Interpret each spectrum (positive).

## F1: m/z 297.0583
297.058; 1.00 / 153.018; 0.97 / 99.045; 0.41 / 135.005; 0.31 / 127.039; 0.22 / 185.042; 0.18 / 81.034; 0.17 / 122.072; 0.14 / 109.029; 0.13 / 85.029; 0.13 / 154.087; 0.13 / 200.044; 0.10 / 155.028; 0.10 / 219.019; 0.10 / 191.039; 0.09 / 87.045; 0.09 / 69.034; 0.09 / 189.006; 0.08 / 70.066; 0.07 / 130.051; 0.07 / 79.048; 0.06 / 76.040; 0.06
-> Best ion formula, uncertain: C11H14NaO8+. Another ion of the same compound would help confirm this. Estimated probability 0.73. Eluted at 0.4 min.

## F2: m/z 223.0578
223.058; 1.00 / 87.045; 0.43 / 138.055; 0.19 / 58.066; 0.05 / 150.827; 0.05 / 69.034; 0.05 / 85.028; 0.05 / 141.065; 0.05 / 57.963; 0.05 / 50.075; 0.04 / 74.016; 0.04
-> Best ion formula, uncertain: C9H12NaO5+. Another ion of the same compound would help confirm this. Estimated probability 0.76. Eluted at 0.5 min.

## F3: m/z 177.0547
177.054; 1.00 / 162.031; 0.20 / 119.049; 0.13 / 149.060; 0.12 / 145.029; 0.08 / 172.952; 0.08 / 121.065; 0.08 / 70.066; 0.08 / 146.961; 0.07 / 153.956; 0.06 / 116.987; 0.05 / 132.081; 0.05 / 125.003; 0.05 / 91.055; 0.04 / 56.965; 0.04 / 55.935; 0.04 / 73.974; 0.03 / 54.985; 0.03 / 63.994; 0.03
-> Precursor loses CO to 149.060, CH4O to 145.029, C3H2O3 to 91.055. By mass alone: 121.065 C8H9O+. Eluted at 0.5 min.

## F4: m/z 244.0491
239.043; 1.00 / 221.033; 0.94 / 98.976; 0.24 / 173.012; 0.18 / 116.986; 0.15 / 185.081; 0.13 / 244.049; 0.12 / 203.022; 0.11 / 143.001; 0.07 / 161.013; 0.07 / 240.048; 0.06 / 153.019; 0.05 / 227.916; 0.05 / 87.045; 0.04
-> Reads as metal adduct ion. Estimated probability 0.83. Eluted at 0.6 min.

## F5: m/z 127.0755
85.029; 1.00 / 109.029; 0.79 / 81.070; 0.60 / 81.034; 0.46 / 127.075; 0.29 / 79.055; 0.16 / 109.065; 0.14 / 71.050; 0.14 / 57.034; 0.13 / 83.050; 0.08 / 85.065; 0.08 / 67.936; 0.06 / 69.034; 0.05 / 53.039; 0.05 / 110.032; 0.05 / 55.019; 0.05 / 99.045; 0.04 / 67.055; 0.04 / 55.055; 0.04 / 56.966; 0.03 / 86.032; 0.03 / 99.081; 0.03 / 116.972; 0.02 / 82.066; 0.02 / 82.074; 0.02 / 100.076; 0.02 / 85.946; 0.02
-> Fragments: 85.029 C4H5O2+, 81.070 C6H9+. Likely formula C7H10O2 ([M+H]+, ion C7H11O2+). Estimated probability 0.77. Eluted at 0.6 min.
Chance of each structure for C7H10O2 [M+H]+: 2-oxohept-3-enal, CCCC=CC(=O)C=O, p=0.09 | 5-propylfuran-3-one, CCCC1=CC(=O)CO1, p=0.06 | 2-propylbut-2-enedial, CCCC(C=O)=CC=O, p=0.04 | 4-oxohept-2-enal, CCCC(=O)C=CC=O, p=0.04 | not listed, p=0.77

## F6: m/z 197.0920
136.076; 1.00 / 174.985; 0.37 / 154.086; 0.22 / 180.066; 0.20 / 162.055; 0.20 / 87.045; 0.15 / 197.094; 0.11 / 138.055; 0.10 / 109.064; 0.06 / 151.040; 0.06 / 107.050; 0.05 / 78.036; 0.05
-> Main product ions: 154.086 C8H12NO2+, 136.076 C8H10NO+. Likely formula C9H12N2O3 ([M+H]+, ion C9H13N2O3+). Estimated probability 0.88. Eluted at 0.9 min.
Chance of each structure for C9H12N2O3 [M+H]+: NC(=O)c1ccn(CCCC(=O)O)c1 (in silico), p=0.10 | NC(=O)c1cccn1CCCC(=O)O (in silico), p=0.04 | not listed, p=0.86

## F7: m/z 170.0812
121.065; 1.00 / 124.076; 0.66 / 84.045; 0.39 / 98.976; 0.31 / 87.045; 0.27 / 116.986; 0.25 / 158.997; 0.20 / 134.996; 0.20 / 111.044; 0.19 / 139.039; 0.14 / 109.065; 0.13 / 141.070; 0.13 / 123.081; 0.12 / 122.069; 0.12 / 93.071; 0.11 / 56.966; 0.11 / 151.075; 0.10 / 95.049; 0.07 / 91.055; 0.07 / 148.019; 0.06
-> Peaks explained: 139.039 C7H7O3+, 124.076 C7H10NO+, 111.044 C6H7O2+, 109.065 C7H9O+, 87.045 C4H7O2+, 84.045 C4H6NO+. Likely formula C8H11NO3 ([M+H]+, ion C8H12NO3+). Eluted at 1.0 min.

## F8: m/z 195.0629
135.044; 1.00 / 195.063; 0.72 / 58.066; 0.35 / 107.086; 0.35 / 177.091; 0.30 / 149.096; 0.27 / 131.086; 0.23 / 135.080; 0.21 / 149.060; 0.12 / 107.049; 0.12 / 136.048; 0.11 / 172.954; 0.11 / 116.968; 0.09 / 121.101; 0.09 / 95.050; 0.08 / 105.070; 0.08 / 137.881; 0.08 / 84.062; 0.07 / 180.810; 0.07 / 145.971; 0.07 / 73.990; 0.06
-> Fragment formulas: 135.044 C8H7O2+, 107.049 C7H7O+, 95.050 C6H7O+. Best ion formula, uncertain: C8H12NaO4+. Eluted at 1.1 min.

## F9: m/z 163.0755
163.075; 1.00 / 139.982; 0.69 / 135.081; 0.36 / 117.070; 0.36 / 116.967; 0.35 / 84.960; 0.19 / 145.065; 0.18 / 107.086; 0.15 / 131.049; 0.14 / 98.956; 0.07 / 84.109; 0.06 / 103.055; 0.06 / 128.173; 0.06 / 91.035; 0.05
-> Ion formula C10H11O2+; adduct and structure open. Eluted at 1.4 min.

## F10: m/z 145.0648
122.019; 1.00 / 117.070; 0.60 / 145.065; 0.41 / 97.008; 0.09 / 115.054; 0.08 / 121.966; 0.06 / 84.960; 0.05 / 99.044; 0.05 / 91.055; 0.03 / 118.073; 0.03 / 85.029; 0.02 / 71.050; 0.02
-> Ion formula C10H9O+; adduct and structure open. Another ion of the same compound would help confirm this. Eluted at 1.4 min.

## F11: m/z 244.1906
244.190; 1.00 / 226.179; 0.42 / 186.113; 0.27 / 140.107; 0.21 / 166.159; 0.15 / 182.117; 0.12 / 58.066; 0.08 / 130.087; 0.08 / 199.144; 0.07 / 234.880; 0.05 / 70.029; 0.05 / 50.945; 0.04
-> Fragments: 186.113 C9H16NO3+, 182.117 C10H16NO2+, 166.159 C11H20N+, 140.107 C8H14NO+, 130.087 C6H12NO2+, 58.066 C3H8N+. Ion formula C13H26NO3+; adduct and structure open. Estimated probability 0.98. Eluted at 1.7 min.
Chance of each structure for C13H25NO3 [M+H]+: CCCCCC(O)C=CCNCCCC(=O)O, p=0.08 | CC(C)=CCCC(C)CNC(C(=O)O)C(C)O, p=0.03 | not listed, p=0.89

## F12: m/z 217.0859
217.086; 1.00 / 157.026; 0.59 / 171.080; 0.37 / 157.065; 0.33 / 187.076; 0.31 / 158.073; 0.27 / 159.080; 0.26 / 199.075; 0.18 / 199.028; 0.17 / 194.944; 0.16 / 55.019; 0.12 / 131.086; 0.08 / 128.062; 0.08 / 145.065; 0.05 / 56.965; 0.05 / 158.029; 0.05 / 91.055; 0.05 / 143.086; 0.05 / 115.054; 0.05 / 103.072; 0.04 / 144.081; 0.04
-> Fragment formulas: 199.075 C13H11O2+, 187.076 C12H11O2+, 171.080 C12H11O+, 159.080 C11H11O+, 157.065 C11H9O+, 55.019 C3H3O+. Ion formula C13H13O3+; adduct and structure open. Estimated probability 0.99. Eluted at 1.7 min.

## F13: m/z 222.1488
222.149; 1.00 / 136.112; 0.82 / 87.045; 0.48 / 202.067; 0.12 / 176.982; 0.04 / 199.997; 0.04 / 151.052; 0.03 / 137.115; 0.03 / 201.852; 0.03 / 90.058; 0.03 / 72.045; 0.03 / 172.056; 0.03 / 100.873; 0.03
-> Ion formula C13H20NO2+; adduct and structure open. This scan alone may not settle the call. Estimated probability 0.96. Eluted at 1.9 min.

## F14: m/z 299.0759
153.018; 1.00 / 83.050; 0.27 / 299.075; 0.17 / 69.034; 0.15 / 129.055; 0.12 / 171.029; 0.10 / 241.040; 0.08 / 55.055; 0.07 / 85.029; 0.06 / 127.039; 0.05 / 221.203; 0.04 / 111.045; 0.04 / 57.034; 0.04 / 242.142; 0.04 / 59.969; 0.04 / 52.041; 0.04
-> Tentative formulas, best first: C13H15O8+ (score 0.91, explains 58%). The first would be C13H14O8 as [M+H]+. Under C13H15O8+: main product ions: 171.029 C7H7O5+, 153.018 C7H5O4+, 129.055 C6H9O3+, 83.050 C5H7O+, 69.034 C4H5O+, 55.055 C4H7+. Precursor loses C6H10O4 to 153.018. Eluted at 2.0 min.

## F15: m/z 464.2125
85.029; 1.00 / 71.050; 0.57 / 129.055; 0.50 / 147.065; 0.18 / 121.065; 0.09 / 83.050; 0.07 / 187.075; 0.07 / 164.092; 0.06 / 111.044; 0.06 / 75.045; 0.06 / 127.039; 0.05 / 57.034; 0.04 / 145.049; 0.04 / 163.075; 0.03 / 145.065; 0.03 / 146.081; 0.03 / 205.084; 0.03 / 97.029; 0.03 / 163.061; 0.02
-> Tentatively CC1OC(OCC2OC(OCCc3ccc(O)cc3)C(O)C(O)C2O)C(O)C(O)C1O or a related isomer (C20H30O11, [M+NH4]+). Likely class: Organooxygen compounds. Estimated probability 0.51. Eluted at 2.1 min.
Chance of each structure for C20H30O11 [M+NH4]+: crosatoside B, CC1OC(OC2C(OCCc3ccc(O)cc3)OC(CO)C(O)C2O)C(O)C(O)C1O, p=0.08 | CC1OC(OCC2OC(Oc3ccc(CCO)cc3)C(O)C(O)C2O)C(O)C(O)C1O, p=0.07 | CC1OC(OCC2OC(OCCc3ccc(O)cc3)C(O)C(O)C2O)C(O)C(O)C1O, p=0.05 | not listed, p=0.80

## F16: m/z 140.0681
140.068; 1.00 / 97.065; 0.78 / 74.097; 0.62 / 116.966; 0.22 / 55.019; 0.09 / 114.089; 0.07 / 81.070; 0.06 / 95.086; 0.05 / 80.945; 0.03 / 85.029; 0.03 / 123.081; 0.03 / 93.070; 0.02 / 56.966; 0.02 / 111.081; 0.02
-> Best ion formula, uncertain: C5H11NNaO2+. May be an in-source fragment. Much of the strong signal is not assigned to this ion. Eluted at 2.1 min.

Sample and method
Mass spectrometer: Q Exactive
Run type: blank
Method: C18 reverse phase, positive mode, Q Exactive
Dataset: ONR Primary - Stool and Plasma
